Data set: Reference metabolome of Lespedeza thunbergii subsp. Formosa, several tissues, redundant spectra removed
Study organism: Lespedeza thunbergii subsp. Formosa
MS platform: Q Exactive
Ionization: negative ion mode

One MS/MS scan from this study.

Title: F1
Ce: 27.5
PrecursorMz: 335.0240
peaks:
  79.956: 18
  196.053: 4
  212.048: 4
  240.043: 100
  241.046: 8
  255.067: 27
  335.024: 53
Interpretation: Losses from the precursor: SO3 to 255.067. Formula candidates: C15H13O5P2- (score 0.30, explains 62%). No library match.
